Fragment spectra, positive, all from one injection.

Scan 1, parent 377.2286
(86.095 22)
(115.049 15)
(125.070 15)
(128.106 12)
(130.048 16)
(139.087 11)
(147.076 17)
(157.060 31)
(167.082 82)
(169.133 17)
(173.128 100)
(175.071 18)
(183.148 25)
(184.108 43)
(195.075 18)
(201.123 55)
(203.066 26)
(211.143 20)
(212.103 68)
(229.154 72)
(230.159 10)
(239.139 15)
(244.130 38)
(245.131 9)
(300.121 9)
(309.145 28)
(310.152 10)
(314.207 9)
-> Ion formula probably C17H33N2O7+. The call may need more than this one scan. It comes off at 3.8 min.
Peak assignments: m/z 86.095 C5H12N+; m/z 115.049 C4H7N2O2+; m/z 125.070 C6H9N2O+; m/z 128.106 C7H14NO+; m/z 130.048 C5H8NO3+; m/z 139.087 C7H11N2O+; m/z 147.076 C5H11N2O3+; m/z 157.060 C6H9N2O3+; m/z 167.082 C8H11N2O2+; m/z 169.133 C9H17N2O+; m/z 173.128 C8H17N2O2+; m/z 175.071 C6H11N2O4+; m/z 183.148 C10H19N2O+; m/z 195.075 C9H11N2O3+; m/z 201.123 C9H17N2O3+; m/z 203.066 C7H11N2O5+; m/z 211.143 C11H19N2O2+; m/z 229.154 C11H21N2O3+

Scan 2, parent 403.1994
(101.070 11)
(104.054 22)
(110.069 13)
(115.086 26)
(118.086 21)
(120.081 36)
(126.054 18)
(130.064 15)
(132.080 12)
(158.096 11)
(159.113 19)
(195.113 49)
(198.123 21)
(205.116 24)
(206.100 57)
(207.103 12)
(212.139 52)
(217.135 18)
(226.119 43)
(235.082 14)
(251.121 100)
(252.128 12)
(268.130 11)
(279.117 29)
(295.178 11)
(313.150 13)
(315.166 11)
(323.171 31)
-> Low-mass fragments fit 158.096 C11H12N+, 132.080 C9H10N+, 130.064 C9H8N+, 120.081 C8H10N+, 118.086 C5H12NO2+, 115.086 C5H11N2O+, 101.070 C4H9N2O+. It comes off at 3.8 min.

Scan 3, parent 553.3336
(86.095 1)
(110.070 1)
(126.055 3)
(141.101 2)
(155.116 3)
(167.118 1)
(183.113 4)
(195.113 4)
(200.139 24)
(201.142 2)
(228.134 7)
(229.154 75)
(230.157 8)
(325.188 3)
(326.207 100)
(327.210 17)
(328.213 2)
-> [M+H]+ of C26H44N6O7; a weak lead is CCC(C)C(NC(=O)C(N)CC(N)=O)C(=O)N1CCCC1C(=O)N1CCCC1C(=O)NC(CC(C)C)C(=O)O or something close to it. It comes off at 3.8 min.
Peak assignments: m/z 200.139 C9H18N3O2+; m/z 228.134 C10H18N3O3+; m/z 229.154 C11H21N2O3+
Ranked candidates for C26H44N6O7 [M+H]+: 0.30 CCC(C)C(NC(=O)C(N)CC(N)=O)C(=O)N1CCCC1C(=O)N1CCCC1C(=O)NC(CC(C)C)C(=O)O; 0.10 CCC(C)C(NC(=O)C1CCCN1C(=O)C1CCCN1C(=O)C(NC(=O)C(N)CC(N)=O)C(C)CC)C(=O)O (in silico); 0.60 none of these

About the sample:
Organism or sample type: Staphylococcus aureus
Mass spectrometer: impact
Sample metadata: method: positive polarity, MS2; time: 1.0 h; medium: CA-MHB; strain: LAC
Data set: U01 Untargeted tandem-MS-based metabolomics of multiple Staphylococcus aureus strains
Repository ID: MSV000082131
